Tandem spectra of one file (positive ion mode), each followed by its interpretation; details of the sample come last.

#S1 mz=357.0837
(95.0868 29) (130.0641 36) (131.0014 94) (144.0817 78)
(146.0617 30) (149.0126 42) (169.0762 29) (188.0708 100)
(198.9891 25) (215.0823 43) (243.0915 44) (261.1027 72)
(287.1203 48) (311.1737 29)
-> By mass alone: 144.0817 C10H10N+. Observed at 8.5 min.

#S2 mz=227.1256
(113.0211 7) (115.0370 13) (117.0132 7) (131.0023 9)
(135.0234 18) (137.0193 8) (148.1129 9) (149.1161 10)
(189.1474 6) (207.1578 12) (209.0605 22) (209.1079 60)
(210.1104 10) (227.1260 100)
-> By mass alone: 148.1129 C10H14N+. Observed at 8.5 min.

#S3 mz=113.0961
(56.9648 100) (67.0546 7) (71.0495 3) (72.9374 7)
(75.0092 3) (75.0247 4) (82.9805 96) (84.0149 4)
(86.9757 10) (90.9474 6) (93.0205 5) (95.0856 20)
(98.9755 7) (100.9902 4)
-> Ion C7H13O+, likely [M+H]+ of C7H12O; structure open. Some main peaks are unassigned, so the spectrum may be mixed. Observed at 8.5 min.

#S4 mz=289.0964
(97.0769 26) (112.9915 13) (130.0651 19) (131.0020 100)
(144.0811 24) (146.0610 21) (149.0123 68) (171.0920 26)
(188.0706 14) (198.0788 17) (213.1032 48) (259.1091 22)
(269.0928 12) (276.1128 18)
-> By mass alone: 171.0920 C11H11N2+, 144.0811 C10H10N+, 130.0651 C9H8N+, 97.0769 C5H9N2+. Commonly read as 130.0651 (indole methylene), though other structures fit. Observed at 8.6 min.

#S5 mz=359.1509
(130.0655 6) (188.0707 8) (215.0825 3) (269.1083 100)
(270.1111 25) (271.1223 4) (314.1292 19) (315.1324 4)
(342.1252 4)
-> Best ion formula, uncertain: C21H19N4O2+. Observed at 8.6 min.
Peak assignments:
130.0655 = C9H8N+
188.0707 = C11H10NO2+
269.1083 = C19H13N2+ loss of C2H6N2O2
314.1292 = C20H16N3O+ loss of CH3NO

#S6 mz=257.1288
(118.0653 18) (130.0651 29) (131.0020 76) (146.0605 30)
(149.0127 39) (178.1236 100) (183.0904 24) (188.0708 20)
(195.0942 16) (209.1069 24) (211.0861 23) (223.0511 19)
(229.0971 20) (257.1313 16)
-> Best ion formula, uncertain: C15H17N2O2+. Observed at 8.7 min.

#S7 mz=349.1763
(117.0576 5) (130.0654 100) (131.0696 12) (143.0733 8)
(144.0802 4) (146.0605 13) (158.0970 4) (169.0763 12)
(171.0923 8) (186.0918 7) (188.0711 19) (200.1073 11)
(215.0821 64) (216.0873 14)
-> By mass alone: 171.0923 C11H11N2+, 130.0654 C9H8N+. Commonly read as 130.0654 (indole methylene), though other structures fit. Ranked ion formulas (unconfirmed): C18H25N2O5+ (86% of fragment height). Observed at 8.7 min.

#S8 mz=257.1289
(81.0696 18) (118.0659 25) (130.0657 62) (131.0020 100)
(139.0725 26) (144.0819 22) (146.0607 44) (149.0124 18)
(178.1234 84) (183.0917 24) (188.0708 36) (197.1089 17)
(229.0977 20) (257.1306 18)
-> Best ion formula, uncertain: C15H17N2O2+. Observed at 8.7 min.

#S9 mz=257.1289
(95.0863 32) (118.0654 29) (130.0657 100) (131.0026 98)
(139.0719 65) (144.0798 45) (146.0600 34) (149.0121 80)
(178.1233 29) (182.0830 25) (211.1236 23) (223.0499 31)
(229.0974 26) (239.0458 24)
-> Best ion formula, uncertain: C15H17N2O2+. Observed at 8.7 min.

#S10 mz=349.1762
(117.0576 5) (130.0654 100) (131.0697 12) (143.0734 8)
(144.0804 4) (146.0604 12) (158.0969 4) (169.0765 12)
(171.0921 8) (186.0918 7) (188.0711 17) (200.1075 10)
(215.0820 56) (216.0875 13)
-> Ranked ion formulas (unconfirmed): C18H25N2O5+ (92% of fragment height). If right, neutral C18H24N2O5, [M+H]+. Under C18H25N2O5+: assigned ions: 215.0820 C12H11N2O2+, 200.1075 C13H14NO+, 188.0711 C11H10NO2+, 186.0918 C12H12NO+, 171.0921 C11H11N2+, 169.0765 C11H9N2+, 158.0969 C11H12N+, 146.0604 C9H8NO+, 130.0654 C9H8N+. Observed at 8.7 min.

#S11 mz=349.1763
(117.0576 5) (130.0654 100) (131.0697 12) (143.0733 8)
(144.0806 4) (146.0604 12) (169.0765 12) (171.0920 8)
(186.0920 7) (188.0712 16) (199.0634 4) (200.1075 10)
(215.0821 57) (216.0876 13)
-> Ranked ion formulas (unconfirmed): C18H25N2O5+ (92% of fragment height). If right, neutral C18H24N2O5, [M+H]+. Under C18H25N2O5+: assigned ions: 215.0821 C12H11N2O2+, 200.1075 C13H14NO+, 188.0712 C11H10NO2+, 186.0920 C12H12NO+, 171.0920 C11H11N2+, 169.0765 C11H9N2+, 146.0604 C9H8NO+, 144.0806 C10H10N+, 130.0654 C9H8N+. Observed at 8.8 min.

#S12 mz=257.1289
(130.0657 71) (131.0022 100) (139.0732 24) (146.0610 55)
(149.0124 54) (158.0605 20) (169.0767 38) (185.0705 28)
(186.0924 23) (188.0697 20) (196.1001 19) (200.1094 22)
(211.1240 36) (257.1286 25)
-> Best ion formula, uncertain: C15H17N2O2+. Observed at 8.8 min.

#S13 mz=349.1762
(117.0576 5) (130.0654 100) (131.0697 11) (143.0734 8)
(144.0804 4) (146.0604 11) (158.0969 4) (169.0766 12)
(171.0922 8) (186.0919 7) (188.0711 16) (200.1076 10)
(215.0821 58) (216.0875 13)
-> Ranked ion formulas (unconfirmed): C18H25N2O5+ (92% of fragment height). If right, neutral C18H24N2O5, [M+H]+. Under C18H25N2O5+: main product ions: 215.0821 C12H11N2O2+, 200.1076 C13H14NO+, 188.0711 C11H10NO2+, 186.0919 C12H12NO+, 171.0922 C11H11N2+, 169.0766 C11H9N2+, 158.0969 C11H12N+, 146.0604 C9H8NO+, 144.0804 C10H10N+, 130.0654 C9H8N+. Observed at 8.8 min.

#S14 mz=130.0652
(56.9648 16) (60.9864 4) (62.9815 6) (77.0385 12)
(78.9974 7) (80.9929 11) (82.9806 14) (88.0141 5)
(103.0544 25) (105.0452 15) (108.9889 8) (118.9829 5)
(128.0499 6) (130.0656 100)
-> Ion formula C9H8N+; adduct and structure open. Observed at 8.8 min.

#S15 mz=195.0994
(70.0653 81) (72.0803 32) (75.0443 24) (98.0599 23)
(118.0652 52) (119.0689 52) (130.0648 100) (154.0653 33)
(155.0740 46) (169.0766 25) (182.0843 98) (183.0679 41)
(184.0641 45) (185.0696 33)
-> By mass alone: 118.0652 C8H8N+, 75.0443 C3H7O2+, 72.0803 C4H10N+, 70.0653 C4H8N+. Commonly read as 70.0653 (proline immonium), though other structures fit. Observed at 8.8 min.

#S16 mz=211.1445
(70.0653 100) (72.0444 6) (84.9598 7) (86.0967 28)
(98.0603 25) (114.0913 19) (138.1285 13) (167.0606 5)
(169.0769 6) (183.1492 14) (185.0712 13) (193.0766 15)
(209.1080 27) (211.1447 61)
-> [M+H]+ of C11H18N2O2; a weak lead is Cyclo(proline-leucine), CC(C)CC1NC(=O)C2CCCN2C1=O or something close to it. Class: Carboxylic acids and derivatives. Observed at 8.9 min.
Ranked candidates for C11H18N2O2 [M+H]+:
58% Cyclo(proline-leucine), CC(C)CC1NC(=O)C2CCCN2C1=O
3% CCCCC1NC(=O)C2CCCN2C1=O
39% other
Peak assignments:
70.0653 = C4H8N+
72.0444 = C3H6NO+
86.0967 = C5H12N+
98.0603 = C5H8NO+
114.0913 = C6H12NO+ loss of C5H7NO
138.1285 = C9H16N+ loss of C2H3NO2
183.1492 = C10H19N2O+ loss of CO
211.1447 = precursor

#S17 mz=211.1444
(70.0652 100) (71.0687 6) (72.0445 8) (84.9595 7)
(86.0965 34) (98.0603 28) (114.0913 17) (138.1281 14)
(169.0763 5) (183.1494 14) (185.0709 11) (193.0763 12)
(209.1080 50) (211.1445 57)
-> [M+H]+ of C11H18N2O2; a weak lead is Cyclo(proline-leucine), CC(C)CC1NC(=O)C2CCCN2C1=O or something close to it. Class: Carboxylic acids and derivatives. Observed at 8.9 min.
Ranked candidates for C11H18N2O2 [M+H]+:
58% Cyclo(proline-leucine), CC(C)CC1NC(=O)C2CCCN2C1=O
42% other
Peak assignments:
70.0652 = C4H8N+
72.0445 = C3H6NO+
86.0965 = C5H12N+
98.0603 = C5H8NO+
114.0913 = C6H12NO+ loss of C5H7NO
138.1281 = C9H16N+ loss of C2H3NO2
183.1494 = C10H19N2O+ loss of CO
211.1445 = precursor

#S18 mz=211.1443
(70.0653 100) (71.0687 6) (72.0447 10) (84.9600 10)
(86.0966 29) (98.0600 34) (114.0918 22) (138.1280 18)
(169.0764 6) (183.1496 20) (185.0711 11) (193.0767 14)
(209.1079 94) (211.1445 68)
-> [M+H]+ of C11H18N2O2; a weak lead is Cyclo(proline-leucine), CC(C)CC1NC(=O)C2CCCN2C1=O or something close to it. Class: Carboxylic acids and derivatives. Observed at 8.9 min.
Ranked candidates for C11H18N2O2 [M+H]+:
58% Cyclo(proline-leucine), CC(C)CC1NC(=O)C2CCCN2C1=O
42% other
Peak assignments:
70.0653 = C4H8N+
72.0447 = C3H6NO+
86.0966 = C5H12N+
98.0600 = C5H8NO+
114.0918 = C6H12NO+ loss of C5H7NO
138.1280 = C9H16N+ loss of C2H3NO2
183.1496 = C10H19N2O+ loss of CO
211.1445 = precursor

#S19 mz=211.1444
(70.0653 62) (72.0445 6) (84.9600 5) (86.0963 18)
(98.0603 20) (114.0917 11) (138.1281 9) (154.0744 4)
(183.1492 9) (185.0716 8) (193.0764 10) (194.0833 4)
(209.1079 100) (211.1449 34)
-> Ion formula C11H19N2O2+; adduct and structure open. Observed at 8.9 min.
Peak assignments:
70.0653 = C4H8N+
72.0445 = C3H6NO+
86.0963 = C5H12N+
98.0603 = C5H8NO+
114.0917 = C6H12NO+ loss of C5H7NO
138.1281 = C9H16N+ loss of C2H3NO2
183.1492 = C10H19N2O+ loss of CO
211.1449 = precursor

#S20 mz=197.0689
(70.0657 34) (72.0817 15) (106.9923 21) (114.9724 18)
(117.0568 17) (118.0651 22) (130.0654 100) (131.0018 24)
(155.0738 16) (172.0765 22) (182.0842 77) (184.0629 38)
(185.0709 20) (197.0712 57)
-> Ion C12H9N2O+, likely [M+H]+ of C12H8N2O; structure open. Observed at 9.0 min.

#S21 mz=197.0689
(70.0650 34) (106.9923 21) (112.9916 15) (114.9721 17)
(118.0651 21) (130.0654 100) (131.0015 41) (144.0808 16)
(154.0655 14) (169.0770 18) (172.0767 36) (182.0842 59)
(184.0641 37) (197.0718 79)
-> Ion C12H9N2O+, likely [M+H]+ of C12H8N2O; structure open. Observed at 9.0 min.

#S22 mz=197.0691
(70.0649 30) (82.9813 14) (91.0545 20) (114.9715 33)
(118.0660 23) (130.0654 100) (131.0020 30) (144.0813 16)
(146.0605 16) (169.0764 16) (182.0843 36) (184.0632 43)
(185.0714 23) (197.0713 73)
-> Ion C12H9N2O+, likely [M+H]+ of C12H8N2O; structure open. Observed at 9.0 min.

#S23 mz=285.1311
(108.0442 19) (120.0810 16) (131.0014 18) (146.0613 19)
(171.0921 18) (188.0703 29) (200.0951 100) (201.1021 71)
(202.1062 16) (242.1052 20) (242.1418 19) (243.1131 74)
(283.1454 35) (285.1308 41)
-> Probably not a sample metabolite as such: calcium adduct ion, CaC12H25N2OS+. Observed at 9.0 min.

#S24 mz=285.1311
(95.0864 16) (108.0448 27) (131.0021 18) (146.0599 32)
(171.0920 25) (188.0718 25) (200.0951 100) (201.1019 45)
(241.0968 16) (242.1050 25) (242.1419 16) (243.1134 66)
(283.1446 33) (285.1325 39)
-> Probably not a sample metabolite as such: calcium adduct ion, CaC12H25N2OS+. Observed at 9.0 min.

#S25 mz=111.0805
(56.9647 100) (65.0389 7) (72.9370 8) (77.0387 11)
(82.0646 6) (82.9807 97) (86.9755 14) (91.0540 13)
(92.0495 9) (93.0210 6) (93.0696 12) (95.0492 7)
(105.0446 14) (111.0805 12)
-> Ion C7H11O+, likely [M+H]+ of C7H10O; structure open. Some main peaks are unassigned, so the spectrum may be mixed. Observed at 9.1 min.

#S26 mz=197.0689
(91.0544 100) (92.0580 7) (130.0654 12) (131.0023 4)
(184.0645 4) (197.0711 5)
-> By mass alone: 130.0654 C9H8N+, 91.0544 C7H7+. Commonly read as 91.0544 (benzyl or tropylium), though other structures fit. Observed at 9.1 min.

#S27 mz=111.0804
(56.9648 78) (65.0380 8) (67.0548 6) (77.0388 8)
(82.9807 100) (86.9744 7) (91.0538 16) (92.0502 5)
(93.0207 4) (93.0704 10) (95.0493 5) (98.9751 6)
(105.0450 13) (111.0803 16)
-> Ion C7H11O+, likely [M+H]+ of C7H10O; structure open. Some main peaks are unassigned, so the spectrum may be mixed. Observed at 9.1 min.

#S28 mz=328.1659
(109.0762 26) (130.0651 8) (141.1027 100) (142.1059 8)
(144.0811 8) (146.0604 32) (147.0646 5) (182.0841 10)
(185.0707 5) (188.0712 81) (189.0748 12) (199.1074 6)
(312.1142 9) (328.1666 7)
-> Ranked ion formulas (unconfirmed): C18H22N3O3+ (75% of fragment height). If right, neutral C18H21N3O3, [M+H]+. Under C18H22N3O3+: main product ions: 199.1074 C9H15N2O3+, 188.0712 C11H10NO2+, 185.0707 C11H9N2O+, 146.0604 C9H8NO+, 144.0811 C10H10N+, 141.1027 C7H13N2O+, 130.0651 C9H8N+, 109.0762 C6H9N2+. Observed at 9.1 min.

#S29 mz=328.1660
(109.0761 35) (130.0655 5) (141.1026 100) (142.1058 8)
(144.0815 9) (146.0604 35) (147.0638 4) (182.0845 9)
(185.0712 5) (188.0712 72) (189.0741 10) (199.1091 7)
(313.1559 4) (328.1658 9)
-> Ranked ion formulas (unconfirmed): C18H22N3O3+ (77% of fragment height). If right, neutral C18H21N3O3, [M+H]+. Under C18H22N3O3+: peaks explained: 199.1091 C9H15N2O3+, 188.0712 C11H10NO2+, 185.0712 C11H9N2O+, 146.0604 C9H8NO+, 144.0815 C10H10N+, 141.1026 C7H13N2O+, 130.0655 C9H8N+, 109.0761 C6H9N2+. Observed at 9.2 min.

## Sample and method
Acquired on: maXis
Preparation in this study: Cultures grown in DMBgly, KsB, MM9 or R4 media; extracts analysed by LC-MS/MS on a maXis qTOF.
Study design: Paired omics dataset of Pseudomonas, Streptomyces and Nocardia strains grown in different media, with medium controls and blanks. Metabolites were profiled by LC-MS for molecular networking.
Run type: medium control
Medium: DMBgly
Project: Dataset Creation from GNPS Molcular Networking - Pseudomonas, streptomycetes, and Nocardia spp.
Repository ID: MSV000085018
